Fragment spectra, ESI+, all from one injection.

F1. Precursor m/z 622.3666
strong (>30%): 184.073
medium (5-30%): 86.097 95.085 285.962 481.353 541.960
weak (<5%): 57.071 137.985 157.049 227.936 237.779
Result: Fragments with one fitting formula: 95.085 C7H11+, 86.097 C5H12N+. RT 428 s.

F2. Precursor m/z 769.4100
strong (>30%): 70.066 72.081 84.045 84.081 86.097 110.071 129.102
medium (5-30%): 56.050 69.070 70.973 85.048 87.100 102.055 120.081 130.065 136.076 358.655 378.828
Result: Fragments with one fitting formula: 136.076 C8H10NO+, 130.065 C9H8N+, 129.102 C6H13N2O+, 120.081 C8H10N+, 110.071 C5H8N3+, 102.055 C4H8NO2+, 86.097 C5H12N+, 84.081 C5H10N+, 84.045 C4H6NO+, 72.081 C4H10N+, 70.066 C4H8N+, 69.070 C5H9+, 56.050 C3H6N+. Often a marker: 120.081 (phenylalanine immonium), 110.071 (histidine immonium), 86.097 (leucine or isoleucine immonium); isomers are possible. RT 312 s.

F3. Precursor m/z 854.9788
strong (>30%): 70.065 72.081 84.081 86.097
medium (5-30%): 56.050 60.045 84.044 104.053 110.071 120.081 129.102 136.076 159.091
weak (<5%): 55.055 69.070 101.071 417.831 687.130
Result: Fragments with one fitting formula: 136.076 C8H10NO+, 129.102 C6H13N2O+, 120.081 C8H10N+, 110.071 C5H8N3+, 86.097 C5H12N+, 84.081 C5H10N+, 84.044 C4H6NO+, 72.081 C4H10N+, 70.065 C4H8N+, 60.045 C2H6NO+, 56.050 C3H6N+. Often a marker: 120.081 (phenylalanine immonium), 110.071 (histidine immonium), 86.097 (leucine or isoleucine immonium); isomers are possible. RT 321 s.

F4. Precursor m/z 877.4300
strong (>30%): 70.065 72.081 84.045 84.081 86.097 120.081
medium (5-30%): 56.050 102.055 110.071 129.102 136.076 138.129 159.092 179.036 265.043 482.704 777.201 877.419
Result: Fragments with one fitting formula: 159.092 C10H11N2+, 136.076 C8H10NO+, 129.102 C6H13N2O+, 120.081 C8H10N+, 110.071 C5H8N3+, 102.055 C4H8NO2+, 86.097 C5H12N+, 84.081 C5H10N+, 84.045 C4H6NO+, 72.081 C4H10N+, 70.065 C4H8N+, 56.050 C3H6N+. Often a marker: 136.076 (tyrosine immonium), 120.081 (phenylalanine immonium), 86.097 (leucine or isoleucine immonium); isomers are possible. RT 313 s.

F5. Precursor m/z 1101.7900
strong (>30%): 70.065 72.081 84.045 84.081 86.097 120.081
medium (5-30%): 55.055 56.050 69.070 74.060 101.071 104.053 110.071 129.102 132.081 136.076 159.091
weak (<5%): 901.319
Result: Fragments with one fitting formula: 159.091 C10H11N2+, 136.076 C8H10NO+, 132.081 C9H10N+, 129.102 C6H13N2O+, 120.081 C8H10N+, 110.071 C5H8N3+, 101.071 C4H9N2O+, 86.097 C5H12N+, 84.081 C5H10N+, 84.045 C4H6NO+, 74.060 C3H8NO+, 72.081 C4H10N+, 70.065 C4H8N+, 69.070 C5H9+, 56.050 C3H6N+, 55.055 C4H7+. Often a marker: 159.091 (tryptophan immonium), 136.076 (tyrosine immonium), 120.081 (phenylalanine immonium); isomers are possible. RT 293 s.

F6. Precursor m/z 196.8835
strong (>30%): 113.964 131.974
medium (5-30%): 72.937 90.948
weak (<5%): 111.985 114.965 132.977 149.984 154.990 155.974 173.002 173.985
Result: Likely inorganic or metal-containing ion. Confidence 0.80. RT 732 s.

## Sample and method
Source: Mus musculus
Mass spectrometer: Q Exactive
Preparation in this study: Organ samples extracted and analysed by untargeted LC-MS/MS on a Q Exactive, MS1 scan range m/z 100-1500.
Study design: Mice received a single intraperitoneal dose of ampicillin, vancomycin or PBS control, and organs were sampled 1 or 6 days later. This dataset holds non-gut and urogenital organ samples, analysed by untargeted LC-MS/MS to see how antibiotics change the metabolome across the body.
Material: lung
Sex: female
Title: ABX 3D Mouse Plates 22-28
Keywords: 3DMouse
